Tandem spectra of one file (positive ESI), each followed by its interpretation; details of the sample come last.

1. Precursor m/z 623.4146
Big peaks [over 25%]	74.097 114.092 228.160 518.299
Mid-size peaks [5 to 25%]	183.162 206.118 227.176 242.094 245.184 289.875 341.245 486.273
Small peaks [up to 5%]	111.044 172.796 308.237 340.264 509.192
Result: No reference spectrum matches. No confident formula. Fragments with one fitting formula: 114.092 C6H12NO+, 74.097 C4H12N+. RT 5.6 min.

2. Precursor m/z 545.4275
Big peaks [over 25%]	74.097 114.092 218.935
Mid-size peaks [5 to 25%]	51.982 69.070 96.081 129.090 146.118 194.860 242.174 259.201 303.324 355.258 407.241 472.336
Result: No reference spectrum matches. No confident formula. Fragments with one fitting formula: 146.118 C7H16NO2+, 114.092 C6H12NO+, 96.081 C6H10N+, 74.097 C4H12N+, 69.070 C5H9+. RT 5.6 min.

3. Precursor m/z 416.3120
Big peaks [over 25%]	74.097 [C4H12N+]
Mid-size peaks [5 to 25%]	57.071 [C4H9+] 114.092 [C6H12NO+] 152.107 [C9H14NO+] 194.117 [C11H16NO2+] 218.892 339.227
Small peaks [up to 5%]	95.049 115.095 129.091 147.129 289.145
Result: Best ion formula, uncertain: C21H42N3O5+. This ion alone may not settle the call. Estimated probability 0.59. RT 5.6 min.

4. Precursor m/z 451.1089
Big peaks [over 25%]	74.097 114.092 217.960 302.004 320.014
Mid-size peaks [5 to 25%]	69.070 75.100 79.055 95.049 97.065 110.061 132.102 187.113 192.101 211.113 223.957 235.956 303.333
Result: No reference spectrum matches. No confident formula. Fragments with one fitting formula: 114.092 C6H12NO+, 110.061 C6H8NO+, 97.065 C6H9O+, 95.049 C6H7O+, 79.055 C6H7+, 74.097 C4H12N+, 69.070 C5H9+. RT 5.7 min.

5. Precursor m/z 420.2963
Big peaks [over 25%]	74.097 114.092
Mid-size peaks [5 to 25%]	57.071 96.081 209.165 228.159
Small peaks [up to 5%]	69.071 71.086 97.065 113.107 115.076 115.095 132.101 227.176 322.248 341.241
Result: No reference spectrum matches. Ranked ion formulas (unconfirmed): C21H42NO7+ (score 0.33, explains 61%). Fragments with one fitting formula: 114.092 C6H12NO+, 96.081 C6H10N+, 74.097 C4H12N+, 57.071 C4H9+. RT 5.7 min.

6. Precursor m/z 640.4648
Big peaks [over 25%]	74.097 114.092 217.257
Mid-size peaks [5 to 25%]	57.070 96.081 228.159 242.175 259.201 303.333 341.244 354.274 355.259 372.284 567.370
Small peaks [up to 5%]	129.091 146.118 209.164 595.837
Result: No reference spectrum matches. No confident formula. Fragments with one fitting formula: 114.092 C6H12NO+, 96.081 C6H10N+, 74.097 C4H12N+, 57.070 C4H9+. RT 5.7 min.

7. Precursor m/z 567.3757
Big peaks [over 25%]	114.092 [C6H12NO+]
Mid-size peaks [5 to 25%]	74.097 [C4H12N+] 96.081 [C6H10N+] 113.107 [C6H13N2+] 129.091 [C7H13O2+] 146.118 [C7H16NO2+] 219.135 [C9H19N2O4+] 228.160 [C12H22NO3+] 242.175 [C13H24NO3+] 259.202 [C13H27N2O3+] 341.243 [C18H33N2O4+] 354.275 [C19H36N3O3+] 355.260 [C19H35N2O4+] 372.285 567.371 [C29H51N4O7+ precursor]
Small peaks [up to 5%]	69.070 [C5H9+] 209.165 [C12H21N2O+] 241.192
Result: Best ion formula, uncertain: C29H51N4O7+. Estimated probability 0.55. RT 5.7 min.

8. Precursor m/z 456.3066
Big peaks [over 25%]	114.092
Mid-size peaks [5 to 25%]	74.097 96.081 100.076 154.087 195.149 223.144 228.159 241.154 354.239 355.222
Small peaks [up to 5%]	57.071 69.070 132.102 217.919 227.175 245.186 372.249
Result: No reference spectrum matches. Ranked ion formulas (unconfirmed): C23H42N3O6+ (score 0.89, explains 77%). The first would be C23H41N3O6 as [M+H]+. If C23H42N3O6+: fragments: 372.249 C18H34N3O5+, 354.239 C18H32N3O4+, 228.159 C12H22NO3+, 223.144 C12H19N2O2+, 154.087 C8H12NO2+, 114.092 C6H12NO+, 100.076 C5H10NO+, 96.081 C6H10N+, 74.097 C4H12N+. RT 5.7 min.

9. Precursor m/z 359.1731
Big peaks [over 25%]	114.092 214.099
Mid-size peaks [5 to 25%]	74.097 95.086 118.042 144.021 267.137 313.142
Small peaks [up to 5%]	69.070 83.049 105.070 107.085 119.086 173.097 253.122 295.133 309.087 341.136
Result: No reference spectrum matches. No confident formula. Fragments with one fitting formula: 114.092 C6H12NO+, 95.086 C7H11+, 74.097 C4H12N+. RT 5.8 min.

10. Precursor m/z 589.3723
Big peaks [over 25%]	114.092 [C6H12NO+] 228.159 [C12H22NO3+]
Mid-size peaks [5 to 25%]	96.081 [C6H10N+] 209.165 [C12H21N2O+] 218.745 227.175 245.187 [C12H25N2O3+] 341.243 358.271 [C18H36N3O4+] 454.329 [C24H44N3O5+]
Small peaks [up to 5%]	74.097 [C4H12N+] 113.107 132.102 322.248 340.260 [C18H34N3O3+] 453.343 553.394 589.373 [C29H54ClN4O6+ precursor]
Result: Best ion formula, uncertain: C29H54ClN4O6+. Estimated probability 0.55. RT 5.8 min.
Candidates for C29H53ClN4O6 [M+H]+, with the chance of each: O=C(O)CCCCCNC(=O)CCCCCNC(=O)CCCCCNC(=O)CCCCCNC(=O)CCCCCl (in silico) (0.15) | none of these (0.85)

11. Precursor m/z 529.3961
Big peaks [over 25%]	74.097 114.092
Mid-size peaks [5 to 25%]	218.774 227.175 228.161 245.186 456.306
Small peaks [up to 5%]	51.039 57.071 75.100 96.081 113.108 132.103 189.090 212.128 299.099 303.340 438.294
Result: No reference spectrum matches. No confident formula. Fragments with one fitting formula: 114.092 C6H12NO+, 74.097 C4H12N+. RT 5.8 min.

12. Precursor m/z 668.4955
Big peaks [over 25%]	114.092 [C6H12NO+] 228.159 [C12H22NO3+] 341.243
Mid-size peaks [5 to 25%]	96.081 [C6H10N+] 113.108 [C6H13N2+] 209.165 [C12H21N2O+] 227.175 [C12H23N2O2+] 245.186 [C12H25N2O3+] 322.248 340.259 [C18H34N3O3+] 358.269 453.344 [C24H45N4O4+] 454.328 [C24H44N3O5+] 471.353 567.413 [C30H55N4O6+] 668.495 [C35H66N5O7+ precursor]
Small peaks [up to 5%]	566.427 [C30H56N5O5+] 584.437
Result: C35H66N5O7+; most likely C35H65N5O7 as [M+H]+. No structure assigned. Estimated probability 0.74. RT 5.8 min.
Candidates for C35H65N5O7 [M+H]+, with the chance of each: CCCCC(=O)NCCCCCC(=O)NCCCCCC(=O)NCCCCCC(=O)NCCCCCC(=O)NCCCCCC(=O)O (in silico) (0.07) | CC(C)CC(=O)NCCCCCC(=O)NCCCCCC(=O)NCCCCCC(=O)NCCCCCC(=O)NCCCCCC(=O)O (in silico) (0.03) | none of these (0.90)

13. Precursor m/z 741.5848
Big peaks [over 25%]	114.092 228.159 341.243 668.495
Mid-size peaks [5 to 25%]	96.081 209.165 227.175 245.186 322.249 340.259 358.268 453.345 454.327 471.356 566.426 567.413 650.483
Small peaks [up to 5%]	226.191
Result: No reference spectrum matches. No confident formula. Fragments with one fitting formula: 114.092 C6H12NO+, 96.081 C6H10N+. RT 5.8 min.

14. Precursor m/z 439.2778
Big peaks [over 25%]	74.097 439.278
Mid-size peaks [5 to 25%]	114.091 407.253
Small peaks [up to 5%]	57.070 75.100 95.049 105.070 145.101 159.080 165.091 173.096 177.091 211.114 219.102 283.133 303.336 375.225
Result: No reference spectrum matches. No confident formula. Precursor loses CH4O to 407.253. Fragments with one fitting formula: 114.091 C6H12NO+, 105.070 C8H9+, 95.049 C6H7O+, 74.097 C4H12N+, 57.070 C4H9+. RT 5.8 min.

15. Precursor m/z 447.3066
Big peaks [over 25%]	74.097 [C4H12N+] 114.092 [C6H12NO+]
Mid-size peaks [5 to 25%]	57.070 [C4H9+] 69.070 [C5H9+] 75.100 95.049 [C6H7O+] 96.081 [C6H10N+] 119.085 [C9H11+] 123.081 [C8H11O+] 133.101 [C10H13+] 145.101 [C11H13+] 171.117 [C13H15+] 173.095 224.128 [C12H18NO3+] 225.126 228.159 269.119 303.334
Result: C22H43N2O7+; most likely C22H39NO7 as [M+NH4]+. No structure assigned. Estimated probability 0.77. RT 5.8 min.

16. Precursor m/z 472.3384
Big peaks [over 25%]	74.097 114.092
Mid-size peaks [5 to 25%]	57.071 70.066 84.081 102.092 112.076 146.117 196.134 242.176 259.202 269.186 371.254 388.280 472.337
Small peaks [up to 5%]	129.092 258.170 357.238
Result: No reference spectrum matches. Ranked ion formulas (unconfirmed): C24H46N3O6+ (score 0.34, explains 83%). Fragments with one fitting formula: 114.092 C6H12NO+, 112.076 C6H10NO+, 102.092 C5H12NO+, 84.081 C5H10N+, 74.097 C4H12N+, 70.066 C4H8N+. RT 5.8 min.

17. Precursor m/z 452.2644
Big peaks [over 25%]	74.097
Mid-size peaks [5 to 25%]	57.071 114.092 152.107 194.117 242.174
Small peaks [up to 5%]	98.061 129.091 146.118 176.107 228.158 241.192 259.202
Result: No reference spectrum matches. No confident formula. Fragments with one fitting formula: 114.092 C6H12NO+, 74.097 C4H12N+. RT 5.9 min.

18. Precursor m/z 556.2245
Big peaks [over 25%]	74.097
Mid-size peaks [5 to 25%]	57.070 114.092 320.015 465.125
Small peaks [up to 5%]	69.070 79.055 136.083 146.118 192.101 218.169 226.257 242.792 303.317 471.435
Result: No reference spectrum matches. No confident formula. Fragments with one fitting formula: 114.092 C6H12NO+, 74.097 C4H12N+, 57.070 C4H9+. RT 5.9 min.

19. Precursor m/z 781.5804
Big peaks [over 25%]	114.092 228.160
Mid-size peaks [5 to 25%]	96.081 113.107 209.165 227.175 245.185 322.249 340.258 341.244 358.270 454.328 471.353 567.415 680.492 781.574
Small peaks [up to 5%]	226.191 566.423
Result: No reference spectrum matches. No confident formula. Fragments with one fitting formula: 114.092 C6H12NO+, 113.107 C6H13N2+, 96.081 C6H10N+. RT 5.9 min.

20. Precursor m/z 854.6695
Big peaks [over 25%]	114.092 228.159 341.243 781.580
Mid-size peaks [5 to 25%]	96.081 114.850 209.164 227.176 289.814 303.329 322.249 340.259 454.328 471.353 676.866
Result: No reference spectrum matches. No confident formula. Fragments with one fitting formula: 114.092 C6H12NO+, 96.081 C6H10N+. RT 5.9 min.

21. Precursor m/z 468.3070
Big peaks [over 25%]	114.092 [C6H12NO+] 242.175 [C13H24NO3+]
Mid-size peaks [5 to 25%]	69.070 [C5H9+] 74.097 [C4H12N+] 96.081 [C6H10N+] 129.091 [C7H13O2+] 146.118 [C7H16NO2+] 241.191 [C13H25N2O2+] 259.202 [C13H27N2O3+] 468.306 [C24H42N3O6+ precursor]
Small peaks [up to 5%]	57.071 97.065 114.055 [C5H8NO2+] 210.112 218.939 227.176 228.160 322.213
Result: C24H42N3O6+; most likely C24H41N3O6 as [M+H]+. No structure assigned. Estimated probability 0.83. RT 5.9 min.
Candidates for C24H41N3O6 [M+H]+, with the chance of each: COC(=O)CCCCCNC(=O)CCCCCNC(=O)CCCCCN1C(=O)CC(C)C1=O (in silico) (0.14) | none of these (0.86)

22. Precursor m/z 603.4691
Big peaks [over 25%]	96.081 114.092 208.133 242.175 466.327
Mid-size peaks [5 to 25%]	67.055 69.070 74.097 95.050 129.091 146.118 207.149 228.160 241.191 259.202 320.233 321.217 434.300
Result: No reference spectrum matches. No confident formula. Fragments with one fitting formula: 146.118 C7H16NO2+, 129.091 C7H13O2+, 114.092 C6H12NO+, 96.081 C6H10N+, 95.050 C6H7O+, 74.097 C4H12N+, 69.070 C5H9+, 67.055 C5H7+. RT 6.0 min.

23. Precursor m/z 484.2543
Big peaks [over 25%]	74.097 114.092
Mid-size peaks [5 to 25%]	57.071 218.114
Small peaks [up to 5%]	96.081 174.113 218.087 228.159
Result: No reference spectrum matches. No confident formula. Fragments with one fitting formula: 114.092 C6H12NO+, 74.097 C4H12N+. RT 6.0 min.

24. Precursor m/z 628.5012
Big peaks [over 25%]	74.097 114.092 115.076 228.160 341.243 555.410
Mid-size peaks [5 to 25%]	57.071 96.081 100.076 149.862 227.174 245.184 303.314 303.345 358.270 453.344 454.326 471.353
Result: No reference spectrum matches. No confident formula. Fragments with one fitting formula: 115.076 C6H11O2+, 114.092 C6H12NO+, 100.076 C5H10NO+, 96.081 C6H10N+, 74.097 C4H12N+. RT 6.0 min.

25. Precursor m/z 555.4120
Big peaks [over 25%]	74.097 [C4H12N+] 114.092 [C6H12NO+] 228.159 [C12H22NO3+]
Mid-size peaks [5 to 25%]	57.071 [C4H9+] 96.081 [C6H10N+] 100.076 [C5H10NO+] 115.076 [C6H11O2+] 170.154 [C10H20NO+] 209.165 [C12H21N2O+] 219.888 227.175 [C12H23N2O2+] 245.186 [C12H25N2O3+] 341.244 [C18H33N2O4+] 358.270 [C18H36N3O4+] 454.327 555.413 [C29H55N4O6+ precursor]
Small peaks [up to 5%]	75.100 340.261 [C18H34N3O3+]
Result: C29H55N4O6+; most likely C29H54N4O6 as [M+H]+. No structure assigned. Estimated probability 0.88. RT 6.0 min.
Candidates for C29H54N4O6 [M+H]+, with the chance of each: CCCCC(=O)NCCCCCC(=O)NCCCCCC(=O)NCCCCCC(=O)NCCCCCC(=O)O (in silico) (0.16) | none of these (0.84)

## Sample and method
Source given for the study: environmental samples
MS platform: Q Exactive
Study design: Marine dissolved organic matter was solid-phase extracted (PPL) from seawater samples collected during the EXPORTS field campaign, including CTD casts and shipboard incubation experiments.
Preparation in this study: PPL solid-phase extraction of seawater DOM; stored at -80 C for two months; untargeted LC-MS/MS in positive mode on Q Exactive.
Sample: material: seawater dissolved organic matter (PPL extract); depth: 5m; setting: shipboard incubation experiment; time: start (T0); method: LC-MS/MS positive mode, Q Exactive
Data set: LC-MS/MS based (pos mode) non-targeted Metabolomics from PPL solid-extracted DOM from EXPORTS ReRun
